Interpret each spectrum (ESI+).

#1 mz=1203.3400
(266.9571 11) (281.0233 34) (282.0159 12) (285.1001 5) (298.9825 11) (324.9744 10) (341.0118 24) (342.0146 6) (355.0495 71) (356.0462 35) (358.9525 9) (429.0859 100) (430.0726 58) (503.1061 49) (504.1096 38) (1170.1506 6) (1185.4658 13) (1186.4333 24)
Reads as siloxane background ion. A better scan would help confirm this. RT 25.8 min.

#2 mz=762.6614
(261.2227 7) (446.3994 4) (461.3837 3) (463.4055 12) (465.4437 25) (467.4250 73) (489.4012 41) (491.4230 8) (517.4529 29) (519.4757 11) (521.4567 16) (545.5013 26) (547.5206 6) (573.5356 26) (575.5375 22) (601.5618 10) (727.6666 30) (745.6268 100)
Ion formula probably C47H88NO6+. A better scan would help confirm this. RT 25.7 min.

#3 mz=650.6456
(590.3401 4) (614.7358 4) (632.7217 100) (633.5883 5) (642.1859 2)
The ion is C42H84NO3+. A better scan would help confirm this. Some main peaks are unassigned, so the spectrum may be mixed. RT 25.4 min.

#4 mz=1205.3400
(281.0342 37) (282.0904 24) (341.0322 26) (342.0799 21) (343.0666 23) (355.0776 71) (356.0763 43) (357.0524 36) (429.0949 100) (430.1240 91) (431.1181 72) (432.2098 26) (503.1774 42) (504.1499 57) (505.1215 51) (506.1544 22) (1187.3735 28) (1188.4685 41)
Reads as siloxane background ion. A better scan would help confirm this. RT 25.9 min.

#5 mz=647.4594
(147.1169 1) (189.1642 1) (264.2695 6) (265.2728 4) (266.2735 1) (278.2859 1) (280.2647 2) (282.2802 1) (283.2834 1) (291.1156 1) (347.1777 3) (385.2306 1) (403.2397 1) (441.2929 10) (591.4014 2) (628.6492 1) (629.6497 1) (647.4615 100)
Likely formula C42H63O3P ([M+H]+, ion C42H64O3P+). RT 24.9 min.

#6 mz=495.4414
(95.0855 42)(C7H11+) (97.1011 10)(C7H13+) (99.0806 1) (109.1013 37)(C8H13+) (111.1168 5)(C8H15+) (123.1171 16)(C9H15+) (125.1330 1) (137.1328 6)(C10H17+) (151.1484 2)(C11H19+) (155.1432 1) (165.1642 5)(C12H21+) (183.1748 21)(C12H23O+) (211.2064 7)(C14H27O+) (221.2279 2) (239.2375 10)(C16H31O+) (383.1411 7) (439.2046 15) (495.4418 100)(C31H59O4+ precursor)
Ion formula probably C31H59O4+. RT 26.0 min.

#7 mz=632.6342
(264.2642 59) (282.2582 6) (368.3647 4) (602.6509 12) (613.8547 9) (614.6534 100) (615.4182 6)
Ion formula probably C42H82NO2+. Some main peaks are unassigned, so the spectrum may be mixed. RT 25.5 min.

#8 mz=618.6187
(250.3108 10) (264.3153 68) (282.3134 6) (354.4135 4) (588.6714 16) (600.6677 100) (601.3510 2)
The ion is C41H80NO2+. A better scan would help confirm this. Some main peaks are unassigned, so the spectrum may be mixed. RT 24.9 min.

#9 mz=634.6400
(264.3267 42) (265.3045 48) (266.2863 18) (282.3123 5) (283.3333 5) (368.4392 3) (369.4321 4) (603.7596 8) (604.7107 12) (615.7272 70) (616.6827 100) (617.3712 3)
Reads as inorganic or metal-containing ion. RT 25.3 min.

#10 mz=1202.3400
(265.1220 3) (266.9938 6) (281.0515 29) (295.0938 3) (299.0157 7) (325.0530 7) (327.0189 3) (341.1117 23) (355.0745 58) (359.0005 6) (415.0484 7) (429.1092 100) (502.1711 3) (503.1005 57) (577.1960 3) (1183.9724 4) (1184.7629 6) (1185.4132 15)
Reads as siloxane background ion. A better scan would help confirm this. RT 25.9 min.

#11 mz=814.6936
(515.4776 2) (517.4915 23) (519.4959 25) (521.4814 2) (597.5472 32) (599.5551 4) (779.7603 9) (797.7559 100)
Ion formula probably C51H92NO6+. A better scan would help confirm this. Some main peaks are unassigned, so the spectrum may be mixed. RT 25.7 min.

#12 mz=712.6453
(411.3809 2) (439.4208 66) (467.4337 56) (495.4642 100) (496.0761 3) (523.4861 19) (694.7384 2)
Ion formula probably C43H86NO6+. RT 26.0 min.

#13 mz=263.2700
(104.9925 4) (132.1386 100)(C7H18NO+) (146.1547 2)
Ion formula probably C14H35N2O2+. RT 25.7 min.

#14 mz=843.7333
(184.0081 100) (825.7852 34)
Ion formula probably C49H100N2O6P+. A better scan would help confirm this. RT 25.1 min.

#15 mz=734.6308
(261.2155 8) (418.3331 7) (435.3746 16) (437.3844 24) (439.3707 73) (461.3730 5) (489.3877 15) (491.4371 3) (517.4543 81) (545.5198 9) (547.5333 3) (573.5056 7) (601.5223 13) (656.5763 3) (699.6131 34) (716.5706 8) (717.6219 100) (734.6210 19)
The ion is C45H84NO6+. A better scan would help confirm this. RT 24.9 min.

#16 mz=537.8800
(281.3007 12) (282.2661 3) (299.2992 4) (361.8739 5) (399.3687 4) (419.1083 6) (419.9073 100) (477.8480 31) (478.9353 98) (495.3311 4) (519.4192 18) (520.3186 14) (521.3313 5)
Reads as inorganic or metal-containing ion. A better scan would help confirm this. RT 25.8 min.

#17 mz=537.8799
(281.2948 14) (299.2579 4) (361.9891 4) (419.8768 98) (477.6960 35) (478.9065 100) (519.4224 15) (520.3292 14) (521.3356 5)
Reads as inorganic or metal-containing ion. A better scan would help confirm this. RT 25.0 min.

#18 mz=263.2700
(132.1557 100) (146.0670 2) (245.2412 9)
Ion formula probably C14H35N2O2+. A better scan would help confirm this. Some main peaks are unassigned, so the spectrum may be mixed. RT 25.0 min.

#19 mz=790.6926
(491.5790 67) (493.4979 100)(C33H65O2+) (519.5331 21) (545.5459 14) (547.5690 10) (573.5839 28) (575.6068 2) (601.6163 92) (602.2615 2) (755.7803 12) (773.7826 91)
Ion formula probably C49H92NO6+. RT 26.1 min.

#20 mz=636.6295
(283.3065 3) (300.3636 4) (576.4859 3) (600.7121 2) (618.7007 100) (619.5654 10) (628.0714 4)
The ion is C41H82NO3+. A better scan would help confirm this. Some main peaks are unassigned, so the spectrum may be mixed. RT 24.9 min.

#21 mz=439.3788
(95.0854 64)(C7H11+) (97.1011 11)(C7H13+) (109.1013 55)(C8H13+) (111.1170 3)(C8H15+) (123.1170 17)(C9H15+) (127.1120 15)(C8H15O+) (137.1328 6)(C10H17+) (155.1433 11)(C10H19O+) (165.1641 9)(C12H21+) (183.1748 38)(C12H23O+) (211.2062 5)(C14H27O+) (239.2379 3)(C16H31O+) (327.0786 7) (383.1415 10) (439.3792 100)(C27H51O4+ precursor)
Ion formula probably C27H51O4+. RT 26.0 min.

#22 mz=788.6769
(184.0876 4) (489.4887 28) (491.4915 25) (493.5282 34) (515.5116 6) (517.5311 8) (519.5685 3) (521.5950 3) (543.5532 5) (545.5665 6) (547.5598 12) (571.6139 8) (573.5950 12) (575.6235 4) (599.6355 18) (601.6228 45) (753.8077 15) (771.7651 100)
The ion is C49H90NO6+. A better scan would help confirm this. RT 25.7 min.

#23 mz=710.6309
(411.3965 100) (437.4305 5) (439.4312 19) (465.4458 13) (467.4637 9) (493.4643 92)(C32H61O3+) (521.4923 79)(C34H65O3+) (549.5301 5) (692.9789 3) (693.6838 21)
The ion is C43H84NO6+. Class: Glycerolipids. A better scan would help confirm this. RT 25.3 min.

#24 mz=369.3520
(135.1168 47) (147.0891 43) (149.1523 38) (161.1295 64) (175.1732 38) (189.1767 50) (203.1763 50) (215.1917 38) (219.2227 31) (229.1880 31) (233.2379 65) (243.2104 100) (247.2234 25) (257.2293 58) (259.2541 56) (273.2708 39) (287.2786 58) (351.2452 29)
Ion formula probably C27H45+. Some main peaks are unassigned, so the spectrum may be mixed. RT 25.8 min.

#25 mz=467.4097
(95.0855 45)(C7H11+) (97.1012 9)(C7H13+) (109.1013 35)(C8H13+) (111.1170 6)(C8H15+) (123.1171 16)(C9H15+) (137.1329 7)(C10H17+) (151.1484 1) (155.1434 5)(C10H19O+) (165.1643 5)(C12H21+) (183.1748 24)(C12H23O+) (193.1954 3)(C14H25+) (211.2063 16)(C14H27O+) (223.0957 1) (239.2367 2) (467.4105 100)(C29H55O4+ precursor)
Ion formula probably C29H55O4+. Class: Glycerolipids. RT 25.2 min.

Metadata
MS platform: LTQ Velos ETD
Method: LC-MS/MS lipidomics, positive mode
Run type: pooled QC
Dataset: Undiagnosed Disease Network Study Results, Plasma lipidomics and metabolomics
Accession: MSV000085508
